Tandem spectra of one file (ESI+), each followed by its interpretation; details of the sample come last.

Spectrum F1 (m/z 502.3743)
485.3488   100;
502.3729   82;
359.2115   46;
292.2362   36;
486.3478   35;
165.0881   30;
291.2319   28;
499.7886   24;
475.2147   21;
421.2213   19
Precursor loses NH3 to 485.3488. No confident formula. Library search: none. It comes off at 9.1 min.

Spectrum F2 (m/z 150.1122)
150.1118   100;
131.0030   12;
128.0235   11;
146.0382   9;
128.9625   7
Tentative composition C6H16NO3+. It comes off at 9.2 min.

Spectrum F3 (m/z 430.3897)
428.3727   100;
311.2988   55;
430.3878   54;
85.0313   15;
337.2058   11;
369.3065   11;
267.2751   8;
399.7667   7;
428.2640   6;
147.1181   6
Tentative composition C25H52NO4+. It comes off at 9.6 min.

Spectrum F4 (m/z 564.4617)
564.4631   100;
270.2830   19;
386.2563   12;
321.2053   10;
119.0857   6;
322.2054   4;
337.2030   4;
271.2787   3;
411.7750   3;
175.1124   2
By mass alone: 119.0857 C9H11+. No confident formula. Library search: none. It comes off at 9.7 min.

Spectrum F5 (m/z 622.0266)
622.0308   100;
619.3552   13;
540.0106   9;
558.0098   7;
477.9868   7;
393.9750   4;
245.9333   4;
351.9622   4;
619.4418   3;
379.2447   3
Precursor loses CH2O2 + H2O to 558.0098. No confident formula. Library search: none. It comes off at 10.4 min.

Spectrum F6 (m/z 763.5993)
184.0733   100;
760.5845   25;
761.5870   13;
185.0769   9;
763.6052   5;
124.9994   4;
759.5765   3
No confident formula. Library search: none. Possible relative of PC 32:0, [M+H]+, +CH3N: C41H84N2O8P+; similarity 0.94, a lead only. It comes off at 10.4 min.

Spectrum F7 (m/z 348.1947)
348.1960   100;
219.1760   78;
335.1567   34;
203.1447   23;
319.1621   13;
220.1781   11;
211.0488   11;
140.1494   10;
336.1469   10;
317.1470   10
No confident formula. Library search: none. It comes off at 10.4 min.

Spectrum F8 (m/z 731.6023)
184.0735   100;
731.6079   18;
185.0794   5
Tentative composition C41H84N2O6P+. A better scan would help confirm this. (p = 0.88). It comes off at 10.6 min.
Peaks: m/z 184.0735 C5H15NO4P+ | m/z 731.6079 C41H84N2O6P+ precursor

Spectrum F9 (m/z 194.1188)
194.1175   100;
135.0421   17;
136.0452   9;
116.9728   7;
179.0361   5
Tentative composition C11H16NO2+. A better scan would help confirm this. It comes off at 11.2 min.

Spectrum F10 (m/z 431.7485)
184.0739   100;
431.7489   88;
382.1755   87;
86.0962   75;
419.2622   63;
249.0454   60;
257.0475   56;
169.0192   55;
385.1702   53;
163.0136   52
By mass alone: 86.0962 C5H12N+. No confident formula. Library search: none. It comes off at 11.8 min.

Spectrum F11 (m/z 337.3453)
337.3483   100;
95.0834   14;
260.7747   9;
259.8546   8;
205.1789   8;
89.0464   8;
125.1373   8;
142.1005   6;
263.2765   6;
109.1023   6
By mass alone: 109.1023 C8H13+. No confident formula. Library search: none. It comes off at 12.2 min.

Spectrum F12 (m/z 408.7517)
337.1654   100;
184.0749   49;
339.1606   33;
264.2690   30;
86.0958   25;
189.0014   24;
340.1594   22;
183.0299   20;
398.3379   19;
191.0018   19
By mass alone: 86.0958 C5H12N+. No confident formula. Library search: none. It comes off at 13.1 min.

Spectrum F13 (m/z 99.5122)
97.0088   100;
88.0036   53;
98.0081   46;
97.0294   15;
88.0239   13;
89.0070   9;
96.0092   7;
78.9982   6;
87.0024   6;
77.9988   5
No confident formula. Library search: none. It comes off at 13.3 min.

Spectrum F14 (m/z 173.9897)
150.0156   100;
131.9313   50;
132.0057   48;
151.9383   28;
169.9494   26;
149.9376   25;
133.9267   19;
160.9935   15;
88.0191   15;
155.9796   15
Precursor loses H2O to 155.9796. No confident formula. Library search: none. It comes off at 13.8 min.

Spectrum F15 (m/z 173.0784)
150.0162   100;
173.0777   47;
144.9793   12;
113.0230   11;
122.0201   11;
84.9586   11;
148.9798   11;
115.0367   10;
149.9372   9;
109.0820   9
Tentative composition C6H14NaO4+. This spectrum alone may not be enough to confirm it. Some main peaks are unassigned, so the spectrum may be mixed. It comes off at 14.4 min.

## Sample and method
Organism: Mus musculus
MS platform: maXis
Study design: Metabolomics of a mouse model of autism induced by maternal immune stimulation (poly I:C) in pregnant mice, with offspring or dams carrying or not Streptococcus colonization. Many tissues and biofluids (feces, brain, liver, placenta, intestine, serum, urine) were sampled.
Treatment: poly I:C, Streptococcus
Material: fetal liver
Dataset: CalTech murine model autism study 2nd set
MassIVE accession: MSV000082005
